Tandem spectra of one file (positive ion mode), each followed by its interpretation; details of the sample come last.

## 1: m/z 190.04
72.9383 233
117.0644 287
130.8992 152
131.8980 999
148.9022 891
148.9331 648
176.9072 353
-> Reads as inorganic or metal-containing ion. RT = 6.4 min

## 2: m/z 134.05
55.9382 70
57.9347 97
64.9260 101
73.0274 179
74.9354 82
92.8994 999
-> Reads as inorganic or metal-containing ion. This scan alone may not settle the call. RT = 6.4 min

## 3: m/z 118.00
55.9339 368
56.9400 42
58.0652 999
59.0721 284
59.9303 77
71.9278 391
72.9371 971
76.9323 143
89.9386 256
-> Reads as inorganic or metal-containing ion. RT = 6.4 min

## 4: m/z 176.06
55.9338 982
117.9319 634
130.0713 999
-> Reads as inorganic or metal-containing ion. This scan alone may not settle the call. RT = 6.4 min

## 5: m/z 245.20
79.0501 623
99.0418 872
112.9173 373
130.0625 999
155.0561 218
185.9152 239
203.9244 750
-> Reads as inorganic or metal-containing ion. This scan alone may not settle the call. RT = 6.4 min

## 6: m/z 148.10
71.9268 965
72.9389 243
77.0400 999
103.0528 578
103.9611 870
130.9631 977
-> Reads as inorganic or metal-containing ion. This scan alone may not settle the call. RT = 6.3 min

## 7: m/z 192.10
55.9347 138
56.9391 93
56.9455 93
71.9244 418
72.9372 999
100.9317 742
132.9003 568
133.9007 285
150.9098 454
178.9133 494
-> Reads as inorganic or metal-containing ion. RT = 6.4 min

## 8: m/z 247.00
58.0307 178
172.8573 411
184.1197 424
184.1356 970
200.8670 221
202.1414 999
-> Reads as inorganic or metal-containing ion. This scan alone may not settle the call. RT = 6.4 min

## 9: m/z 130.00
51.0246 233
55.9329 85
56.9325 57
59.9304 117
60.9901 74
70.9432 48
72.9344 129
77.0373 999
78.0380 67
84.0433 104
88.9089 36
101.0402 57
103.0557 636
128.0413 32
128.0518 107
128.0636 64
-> Reads as inorganic or metal-containing ion. This scan alone may not settle the call. RT = 6.4 min

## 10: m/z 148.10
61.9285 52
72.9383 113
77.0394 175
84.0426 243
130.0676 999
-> Reads as inorganic or metal-containing ion. This scan alone may not settle the call. RT = 6.4 min

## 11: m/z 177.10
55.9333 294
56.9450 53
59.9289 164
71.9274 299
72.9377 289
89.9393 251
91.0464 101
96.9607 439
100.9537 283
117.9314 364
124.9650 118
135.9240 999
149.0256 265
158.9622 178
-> Reads as inorganic or metal-containing ion. RT = 6.4 min

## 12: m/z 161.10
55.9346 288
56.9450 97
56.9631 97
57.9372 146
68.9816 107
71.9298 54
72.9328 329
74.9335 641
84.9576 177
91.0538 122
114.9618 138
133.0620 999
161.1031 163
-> Reads as inorganic or metal-containing ion. This scan alone may not settle the call. The spectrum may be mixed. RT = 6.4 min

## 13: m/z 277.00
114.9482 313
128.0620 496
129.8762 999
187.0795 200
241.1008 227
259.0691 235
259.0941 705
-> Reads as inorganic or metal-containing ion. This scan alone may not settle the call. RT = 6.4 min

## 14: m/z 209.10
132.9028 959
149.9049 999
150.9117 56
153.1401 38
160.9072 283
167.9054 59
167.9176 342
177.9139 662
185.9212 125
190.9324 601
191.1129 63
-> Reads as inorganic or metal-containing ion. RT = 6.4 min

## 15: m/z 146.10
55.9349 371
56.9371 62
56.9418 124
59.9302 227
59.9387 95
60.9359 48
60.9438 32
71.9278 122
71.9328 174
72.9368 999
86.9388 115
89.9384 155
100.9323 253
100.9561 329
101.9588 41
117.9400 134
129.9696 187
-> Reads as inorganic or metal-containing ion. RT = 6.4 min

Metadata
Sample origin: Mus musculus
Mass spectrometer: ABI Sciex 5600 TripleTOF
Treatment: PCB126
Material: serum
Genotype: wild type
Title: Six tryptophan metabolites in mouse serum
